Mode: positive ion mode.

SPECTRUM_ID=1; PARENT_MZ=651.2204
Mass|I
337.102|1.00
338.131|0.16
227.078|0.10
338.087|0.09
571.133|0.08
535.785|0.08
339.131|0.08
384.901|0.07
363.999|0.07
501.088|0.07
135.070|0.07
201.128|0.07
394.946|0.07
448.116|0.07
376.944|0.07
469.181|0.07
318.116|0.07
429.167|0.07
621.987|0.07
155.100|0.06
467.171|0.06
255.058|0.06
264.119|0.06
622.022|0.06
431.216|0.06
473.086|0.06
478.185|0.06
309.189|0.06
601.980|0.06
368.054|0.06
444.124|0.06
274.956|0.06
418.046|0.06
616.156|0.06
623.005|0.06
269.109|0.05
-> Tentatively Diethylene glycol dibenzoate, O=C(OCCOCCOC(=O)c1ccccc1)c1ccccc1 or a related isomer (C18H18O5, [2M+Na]+). Another ion of the same compound would help confirm this. (p = 0.60). Retention time: 503 s.
Peak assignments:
- 227.078 = C7H15O8+
- 201.128 = C14H17O+

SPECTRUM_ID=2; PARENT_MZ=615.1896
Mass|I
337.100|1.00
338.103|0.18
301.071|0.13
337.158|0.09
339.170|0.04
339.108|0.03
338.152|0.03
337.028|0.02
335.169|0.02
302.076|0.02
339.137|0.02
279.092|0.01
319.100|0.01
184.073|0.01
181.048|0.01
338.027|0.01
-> No confident formula. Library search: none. Retention time: 536 s.

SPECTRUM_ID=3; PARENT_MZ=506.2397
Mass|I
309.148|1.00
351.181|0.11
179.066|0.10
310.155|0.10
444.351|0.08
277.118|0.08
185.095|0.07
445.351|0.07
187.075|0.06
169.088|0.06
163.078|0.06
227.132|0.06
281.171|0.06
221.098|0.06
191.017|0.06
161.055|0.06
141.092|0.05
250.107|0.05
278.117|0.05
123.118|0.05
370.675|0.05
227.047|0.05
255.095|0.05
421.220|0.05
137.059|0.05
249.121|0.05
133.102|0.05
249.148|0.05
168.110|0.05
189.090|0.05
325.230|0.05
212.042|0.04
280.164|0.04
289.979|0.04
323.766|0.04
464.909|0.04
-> Likely formula C26H32O9 ([M+NH4]+, ion C26H36NO9+). A better scan would help confirm this. (p = 0.89). Retention time: 568 s.
Peak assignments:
- 421.220 = C23H33O7+ (C3H3NO2 lost)
- 351.181 = C19H27O6+ (C7H9NO3 lost)
- 309.148 = C20H21O3+ (C6H15NO6 lost)
- 278.117 = C18H16NO2+
- 250.107 = C13H16NO4+
- 249.148 = C15H21O3+
- 221.098 = C16H13O+
- 212.042 = C5H10NO8+
- 191.017 = C6H7O7+
- 189.090 = C12H13O2+
- 187.075 = C12H11O2+
- 185.095 = C13H13O+
- 141.092 = C8H13O2+
- 137.059 = C8H9O2+
- 133.102 = C10H13+
- 123.118 = C9H15+

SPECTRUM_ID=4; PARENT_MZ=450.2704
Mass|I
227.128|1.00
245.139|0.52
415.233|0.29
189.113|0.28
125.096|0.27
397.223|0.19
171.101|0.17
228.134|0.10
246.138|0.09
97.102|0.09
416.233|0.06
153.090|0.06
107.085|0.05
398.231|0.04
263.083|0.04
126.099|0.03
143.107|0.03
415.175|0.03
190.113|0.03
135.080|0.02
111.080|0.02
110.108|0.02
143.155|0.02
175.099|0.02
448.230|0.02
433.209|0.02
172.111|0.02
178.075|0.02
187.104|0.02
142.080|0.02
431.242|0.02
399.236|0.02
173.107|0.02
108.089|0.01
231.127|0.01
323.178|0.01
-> Best ion formula, uncertain: C21H40NO9+. Retention time: 588 s.
Peak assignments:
- 416.233 = C20H34NO8+ (CH6O lost)
- 415.233 = C21H35O8+ (H2O + NH3 lost)
- 397.223 = C21H33O7+ (2 H2O + NH3 lost)
- 245.139 = C12H21O5+
- 227.128 = C12H19O4+
- 189.113 = C9H17O4+
- 171.101 = C9H15O3+
- 153.090 = C9H13O2+
- 125.096 = C8H13O+
- 107.085 = C8H11+
- 97.102 = C7H13+

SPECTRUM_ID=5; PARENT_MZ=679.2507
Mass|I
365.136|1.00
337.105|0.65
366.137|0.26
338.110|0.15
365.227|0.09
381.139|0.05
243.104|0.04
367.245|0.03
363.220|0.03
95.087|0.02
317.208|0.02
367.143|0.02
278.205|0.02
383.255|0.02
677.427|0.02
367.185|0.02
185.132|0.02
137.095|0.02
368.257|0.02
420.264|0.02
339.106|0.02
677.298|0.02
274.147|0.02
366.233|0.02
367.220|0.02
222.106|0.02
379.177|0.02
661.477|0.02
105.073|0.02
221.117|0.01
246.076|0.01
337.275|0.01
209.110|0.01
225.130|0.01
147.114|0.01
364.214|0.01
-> Ranked ion formulas (unconfirmed): C29H43O18+ (score 0.08, explains 95%). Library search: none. Retention time: 654 s.

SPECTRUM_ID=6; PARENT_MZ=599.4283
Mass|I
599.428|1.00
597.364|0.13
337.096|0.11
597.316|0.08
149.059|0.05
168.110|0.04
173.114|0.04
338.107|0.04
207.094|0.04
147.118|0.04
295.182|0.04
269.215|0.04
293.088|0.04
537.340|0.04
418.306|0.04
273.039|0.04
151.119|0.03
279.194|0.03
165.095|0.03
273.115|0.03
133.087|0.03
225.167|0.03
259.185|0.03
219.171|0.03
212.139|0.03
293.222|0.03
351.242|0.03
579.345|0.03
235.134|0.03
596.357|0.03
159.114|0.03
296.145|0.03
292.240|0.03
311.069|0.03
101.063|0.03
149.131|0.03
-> Best ion formula, uncertain: C35H60NaO6+. Another ion of the same compound would help confirm this. Retention time: 657 s.

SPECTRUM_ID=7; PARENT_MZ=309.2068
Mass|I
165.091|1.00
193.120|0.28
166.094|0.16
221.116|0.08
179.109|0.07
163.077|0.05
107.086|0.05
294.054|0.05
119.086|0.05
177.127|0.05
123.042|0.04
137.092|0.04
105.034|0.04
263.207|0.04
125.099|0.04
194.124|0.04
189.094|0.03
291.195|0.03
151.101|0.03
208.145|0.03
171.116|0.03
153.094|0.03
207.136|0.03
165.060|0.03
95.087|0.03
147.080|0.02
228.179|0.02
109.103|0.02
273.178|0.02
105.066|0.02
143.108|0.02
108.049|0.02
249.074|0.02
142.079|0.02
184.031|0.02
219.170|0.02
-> Likely formula C18H28O4 ([M+H]+, ion C18H29O4+). (p = 0.71). Retention time: 664 s.
Peak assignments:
- 221.116 = C13H17O3+ (C5H12O lost)
- 193.120 = C12H17O2+ (C6H12O2 lost)
- 177.127 = C12H17O+ (C6H12O3 lost)
- 165.091 = C10H13O2+ (C8H16O2 lost)
- 163.077 = C10H11O2+ (C8H18O2 lost)
- 119.086 = C9H11+ (C9H18O4 lost)
- 107.086 = C8H11+

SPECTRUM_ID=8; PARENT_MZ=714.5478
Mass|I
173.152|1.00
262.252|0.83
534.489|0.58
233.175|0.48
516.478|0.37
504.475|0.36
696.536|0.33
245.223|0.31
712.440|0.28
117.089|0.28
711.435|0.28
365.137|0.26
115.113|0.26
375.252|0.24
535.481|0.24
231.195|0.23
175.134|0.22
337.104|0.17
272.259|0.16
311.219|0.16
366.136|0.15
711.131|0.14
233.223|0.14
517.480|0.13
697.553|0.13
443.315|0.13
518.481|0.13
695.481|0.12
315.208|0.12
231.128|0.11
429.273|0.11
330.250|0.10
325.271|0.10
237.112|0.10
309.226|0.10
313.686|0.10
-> Best ion formula, uncertain: C40H76NO9+. (p = 0.75). Retention time: 699 s.
Peak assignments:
- 696.536 = C40H74NO8+ (H2O lost)
- 534.489 = C34H64NO3+ (C6H12O6 lost)
- 518.481 = C30H64NO5+ (C10H12O4 lost)
- 516.478 = C34H62NO2+ (C6H14O7 lost)
- 504.475 = C33H62NO2+
- 375.252 = C23H35O4+
- 325.271 = C20H37O3+
- 315.208 = C24H27+
- 311.219 = C18H31O4+
- 309.226 = C15H33O6+
- 272.259 = C16H34NO2+
- 262.252 = C18H32N+
- 237.112 = C13H17O4+
- 233.175 = C12H25O4+
- 231.195 = C13H27O3+
- 175.134 = C9H19O3+
- 173.152 = C10H21O2+
- 117.089 = C6H13O2+
- 115.113 = C7H15O+

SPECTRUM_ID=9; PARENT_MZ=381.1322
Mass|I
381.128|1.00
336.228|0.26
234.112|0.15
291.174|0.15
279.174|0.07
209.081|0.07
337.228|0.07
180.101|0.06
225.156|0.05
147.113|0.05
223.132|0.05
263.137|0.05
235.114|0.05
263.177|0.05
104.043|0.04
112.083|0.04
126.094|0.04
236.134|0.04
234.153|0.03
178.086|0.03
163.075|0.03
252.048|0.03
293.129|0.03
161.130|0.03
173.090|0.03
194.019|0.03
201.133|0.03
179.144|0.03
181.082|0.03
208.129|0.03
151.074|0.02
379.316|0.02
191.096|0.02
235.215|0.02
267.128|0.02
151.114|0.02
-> Best ion formula, uncertain: C17H21N2O8+. The call may need more than this one scan. Retention time: 732 s.

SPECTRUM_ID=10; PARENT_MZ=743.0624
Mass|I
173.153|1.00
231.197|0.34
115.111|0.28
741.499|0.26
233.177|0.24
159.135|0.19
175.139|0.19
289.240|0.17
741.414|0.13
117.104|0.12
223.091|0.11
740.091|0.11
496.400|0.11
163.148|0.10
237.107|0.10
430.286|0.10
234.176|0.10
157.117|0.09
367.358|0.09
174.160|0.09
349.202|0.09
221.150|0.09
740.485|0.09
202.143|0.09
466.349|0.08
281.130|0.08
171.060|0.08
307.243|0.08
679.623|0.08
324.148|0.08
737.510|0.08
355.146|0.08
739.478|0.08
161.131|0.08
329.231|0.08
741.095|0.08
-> Low-mass fragments fit 174.160 C8H20N3O+, 117.104 C5H13N2O+. No confident formula. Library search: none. Retention time: 740 s.

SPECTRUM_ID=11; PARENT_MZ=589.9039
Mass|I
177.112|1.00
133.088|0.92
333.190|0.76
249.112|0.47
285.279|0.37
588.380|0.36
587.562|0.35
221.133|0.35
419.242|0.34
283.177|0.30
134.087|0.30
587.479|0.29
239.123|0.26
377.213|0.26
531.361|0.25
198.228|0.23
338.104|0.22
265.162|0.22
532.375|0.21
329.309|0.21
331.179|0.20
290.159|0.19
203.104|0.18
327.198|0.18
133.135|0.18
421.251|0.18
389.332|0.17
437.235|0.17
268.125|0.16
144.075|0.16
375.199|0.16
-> Low-mass fragments fit 144.075 C5H10N3O2+, 133.135 C6H17N2O+. No confident formula. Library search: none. Retention time: 744 s.

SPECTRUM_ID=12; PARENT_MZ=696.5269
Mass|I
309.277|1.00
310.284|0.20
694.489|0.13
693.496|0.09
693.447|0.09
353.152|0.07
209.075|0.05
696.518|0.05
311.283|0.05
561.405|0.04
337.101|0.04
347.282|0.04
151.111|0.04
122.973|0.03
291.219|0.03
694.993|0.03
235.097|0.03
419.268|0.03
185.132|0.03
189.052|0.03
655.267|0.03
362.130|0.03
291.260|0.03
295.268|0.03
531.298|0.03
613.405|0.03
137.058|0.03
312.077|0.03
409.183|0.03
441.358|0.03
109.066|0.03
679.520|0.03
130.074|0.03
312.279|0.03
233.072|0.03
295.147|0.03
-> Likely formula C36H70O11 ([M+NH4]+, ion C36H74NO11+). A better scan would help confirm this. (p = 0.82). Retention time: 761 s.
Structure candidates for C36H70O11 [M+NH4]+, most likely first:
- CCCCCCCCC=CCCCCCCCC(=O)OCCOCCOCCOCCOCCOCCOCCOCCOCCO (0.44)
- other (0.56)
Peak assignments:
- 696.518 = precursor
- 309.277 = C20H37O2+

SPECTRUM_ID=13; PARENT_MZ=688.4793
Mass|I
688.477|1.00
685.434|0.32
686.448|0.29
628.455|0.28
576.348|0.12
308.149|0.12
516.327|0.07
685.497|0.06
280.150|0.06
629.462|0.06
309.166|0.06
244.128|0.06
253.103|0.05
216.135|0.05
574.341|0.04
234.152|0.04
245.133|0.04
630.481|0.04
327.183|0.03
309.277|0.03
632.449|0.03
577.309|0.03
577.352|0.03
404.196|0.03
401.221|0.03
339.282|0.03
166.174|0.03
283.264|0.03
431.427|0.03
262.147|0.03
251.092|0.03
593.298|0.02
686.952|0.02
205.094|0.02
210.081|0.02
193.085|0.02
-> Precursor loses C2H4O2 to 628.455. No confident formula. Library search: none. Retention time: 785 s.

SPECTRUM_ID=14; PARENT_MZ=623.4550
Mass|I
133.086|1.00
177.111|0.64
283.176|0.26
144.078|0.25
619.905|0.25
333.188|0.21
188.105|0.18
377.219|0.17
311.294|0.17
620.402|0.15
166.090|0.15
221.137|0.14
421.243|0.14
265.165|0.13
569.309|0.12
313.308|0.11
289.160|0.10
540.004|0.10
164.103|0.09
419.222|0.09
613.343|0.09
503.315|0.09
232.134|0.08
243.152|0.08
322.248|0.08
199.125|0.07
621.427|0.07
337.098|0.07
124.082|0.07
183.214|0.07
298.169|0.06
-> Ranked ion formulas (unconfirmed): C36H63O8+ (score 0.29, explains 70%). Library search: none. Retention time: 804 s.

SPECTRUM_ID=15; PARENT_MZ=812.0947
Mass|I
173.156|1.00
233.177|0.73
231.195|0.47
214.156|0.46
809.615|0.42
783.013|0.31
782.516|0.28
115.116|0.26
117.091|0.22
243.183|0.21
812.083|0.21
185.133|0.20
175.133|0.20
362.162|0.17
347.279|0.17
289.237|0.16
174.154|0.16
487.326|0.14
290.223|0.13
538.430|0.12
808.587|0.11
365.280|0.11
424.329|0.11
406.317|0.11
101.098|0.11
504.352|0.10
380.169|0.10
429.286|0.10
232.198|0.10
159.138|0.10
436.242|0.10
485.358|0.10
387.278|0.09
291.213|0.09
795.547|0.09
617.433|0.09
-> Low-mass fragments fit 173.156 C10H21O2+, 101.098 C6H13O+. No confident formula. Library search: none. Retention time: 818 s.

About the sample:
Source given for the study: Colostethus panamansis
Instrument: maXis
Extract: ethyl acetate
Setting: ventral skin
Medium: R2A broth
Dataset: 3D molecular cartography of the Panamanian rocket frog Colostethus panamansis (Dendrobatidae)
